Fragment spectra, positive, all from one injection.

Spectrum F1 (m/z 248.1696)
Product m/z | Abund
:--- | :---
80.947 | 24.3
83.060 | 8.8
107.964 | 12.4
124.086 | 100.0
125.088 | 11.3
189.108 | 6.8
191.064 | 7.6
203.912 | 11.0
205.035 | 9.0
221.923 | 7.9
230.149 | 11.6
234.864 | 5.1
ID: Tentative composition C12H19N6+. The selected precursor is its M+1 isotope peak. Observed at 7.0 min.

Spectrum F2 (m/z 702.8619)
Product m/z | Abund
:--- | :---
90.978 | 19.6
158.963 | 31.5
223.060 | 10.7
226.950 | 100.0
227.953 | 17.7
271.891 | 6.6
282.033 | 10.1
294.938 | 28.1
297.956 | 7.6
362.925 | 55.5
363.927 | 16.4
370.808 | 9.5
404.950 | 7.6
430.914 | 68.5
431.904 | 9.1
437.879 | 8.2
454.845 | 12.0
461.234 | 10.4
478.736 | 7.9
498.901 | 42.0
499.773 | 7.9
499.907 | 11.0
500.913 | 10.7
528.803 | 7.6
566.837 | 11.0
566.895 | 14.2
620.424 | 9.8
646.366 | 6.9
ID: Probably not a sample metabolite as such: salt cluster ion, C10H6O16F6Na9+. Observed at 7.5 min.

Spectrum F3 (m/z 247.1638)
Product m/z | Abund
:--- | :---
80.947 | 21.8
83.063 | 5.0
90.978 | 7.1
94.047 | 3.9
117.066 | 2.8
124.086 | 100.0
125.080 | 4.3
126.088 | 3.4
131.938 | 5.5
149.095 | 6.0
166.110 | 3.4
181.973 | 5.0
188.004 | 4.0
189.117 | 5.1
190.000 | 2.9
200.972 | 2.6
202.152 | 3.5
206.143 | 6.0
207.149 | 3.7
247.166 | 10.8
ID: Ion formula C12H19N6+; adduct and structure open. A better scan would help confirm this. Observed at 7.0 min.
Fragment ions: 247.166 = C12H19N6+ precursor | 125.080 = C5H9N4+ | 124.086 = C6H10N3+

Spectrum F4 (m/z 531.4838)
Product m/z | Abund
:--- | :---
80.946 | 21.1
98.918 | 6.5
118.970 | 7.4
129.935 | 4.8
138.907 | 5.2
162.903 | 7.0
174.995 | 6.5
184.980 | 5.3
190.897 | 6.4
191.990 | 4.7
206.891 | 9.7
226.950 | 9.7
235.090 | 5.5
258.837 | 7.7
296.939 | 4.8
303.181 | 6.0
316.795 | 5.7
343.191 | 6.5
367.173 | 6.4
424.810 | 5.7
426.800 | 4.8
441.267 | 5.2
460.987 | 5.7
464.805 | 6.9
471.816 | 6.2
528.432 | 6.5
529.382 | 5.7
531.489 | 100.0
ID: Ion formula C32H64N2NaO2+; adduct and structure open. Another ion of the same compound would help confirm this. Observed at 7.1 min.

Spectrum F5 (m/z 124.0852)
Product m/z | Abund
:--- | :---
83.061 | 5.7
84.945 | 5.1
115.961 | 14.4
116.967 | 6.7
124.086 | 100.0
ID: Likely inorganic or metal-containing ion. A better scan would help confirm this. Observed at 7.5 min.

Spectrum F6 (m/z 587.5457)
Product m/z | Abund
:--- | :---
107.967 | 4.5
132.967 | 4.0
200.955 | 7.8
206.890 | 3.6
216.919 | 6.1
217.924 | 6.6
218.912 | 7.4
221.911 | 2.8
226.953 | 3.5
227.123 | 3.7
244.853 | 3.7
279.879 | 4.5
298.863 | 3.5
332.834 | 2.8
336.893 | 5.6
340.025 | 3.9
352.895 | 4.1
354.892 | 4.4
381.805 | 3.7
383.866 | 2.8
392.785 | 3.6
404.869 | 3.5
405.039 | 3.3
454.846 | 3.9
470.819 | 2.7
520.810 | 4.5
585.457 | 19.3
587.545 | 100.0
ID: Ion formula C36H72N2NaO2+; adduct and structure open. Another ion of the same compound would help confirm this. Observed at 7.4 min.

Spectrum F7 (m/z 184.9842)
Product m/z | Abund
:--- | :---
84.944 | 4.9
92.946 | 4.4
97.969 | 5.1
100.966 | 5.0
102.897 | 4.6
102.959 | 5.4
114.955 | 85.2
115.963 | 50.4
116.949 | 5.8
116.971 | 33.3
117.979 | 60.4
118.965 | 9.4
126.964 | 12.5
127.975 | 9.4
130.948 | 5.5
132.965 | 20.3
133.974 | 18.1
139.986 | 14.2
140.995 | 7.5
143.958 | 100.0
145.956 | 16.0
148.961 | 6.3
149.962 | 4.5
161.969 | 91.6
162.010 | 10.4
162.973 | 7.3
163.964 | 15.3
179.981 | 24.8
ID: Likely inorganic or metal-containing ion. Observed at 7.5 min.

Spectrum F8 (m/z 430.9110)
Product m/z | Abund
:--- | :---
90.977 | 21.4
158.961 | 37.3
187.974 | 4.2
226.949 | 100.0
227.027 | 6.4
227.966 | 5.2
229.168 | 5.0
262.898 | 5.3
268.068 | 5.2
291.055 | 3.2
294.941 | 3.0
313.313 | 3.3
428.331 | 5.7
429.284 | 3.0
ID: Likely inorganic or metal-containing ion. Observed at 7.5 min.

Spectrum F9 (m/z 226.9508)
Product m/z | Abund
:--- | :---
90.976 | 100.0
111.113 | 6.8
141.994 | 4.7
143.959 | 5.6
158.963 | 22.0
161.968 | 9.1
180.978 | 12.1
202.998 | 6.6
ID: Probably not a sample metabolite as such: salt cluster ion, C3H3O6Na4+. A better scan would help confirm this. Observed at 7.5 min.

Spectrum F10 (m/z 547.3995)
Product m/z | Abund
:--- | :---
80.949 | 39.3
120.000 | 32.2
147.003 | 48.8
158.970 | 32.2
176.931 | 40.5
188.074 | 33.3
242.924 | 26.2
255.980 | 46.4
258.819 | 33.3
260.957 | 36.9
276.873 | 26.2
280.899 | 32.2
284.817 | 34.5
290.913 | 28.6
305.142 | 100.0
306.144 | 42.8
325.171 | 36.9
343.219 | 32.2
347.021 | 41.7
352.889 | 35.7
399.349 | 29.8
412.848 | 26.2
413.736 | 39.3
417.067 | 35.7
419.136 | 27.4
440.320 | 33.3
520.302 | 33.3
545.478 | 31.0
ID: Ion formula C33H55O6+; adduct and structure open. A better scan would help confirm this. Some main peaks are unassigned, so the spectrum may be mixed. Observed at 7.2 min.

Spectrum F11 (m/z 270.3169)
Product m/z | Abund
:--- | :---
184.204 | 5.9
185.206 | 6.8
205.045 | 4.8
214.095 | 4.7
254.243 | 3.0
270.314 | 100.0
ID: Tentative composition C18H40N+. Observed at 7.4 min.

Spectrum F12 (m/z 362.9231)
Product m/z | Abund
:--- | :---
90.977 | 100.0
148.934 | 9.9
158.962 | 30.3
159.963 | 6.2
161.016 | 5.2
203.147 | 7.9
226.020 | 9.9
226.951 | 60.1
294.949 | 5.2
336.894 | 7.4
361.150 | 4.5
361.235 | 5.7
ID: Likely inorganic or metal-containing ion. Observed at 7.5 min.

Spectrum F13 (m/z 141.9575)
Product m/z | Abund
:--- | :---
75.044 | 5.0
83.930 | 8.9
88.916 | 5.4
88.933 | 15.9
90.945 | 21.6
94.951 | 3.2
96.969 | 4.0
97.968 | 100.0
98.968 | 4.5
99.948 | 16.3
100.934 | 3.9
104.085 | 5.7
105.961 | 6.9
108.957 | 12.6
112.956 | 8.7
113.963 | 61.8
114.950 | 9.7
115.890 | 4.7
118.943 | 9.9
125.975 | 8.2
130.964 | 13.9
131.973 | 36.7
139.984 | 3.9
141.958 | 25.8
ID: Likely inorganic or metal-containing ion. Observed at 7.6 min.

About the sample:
MS platform: maXis
Sample metadata: run type: blank
Study: DrugMetabolism
Tags: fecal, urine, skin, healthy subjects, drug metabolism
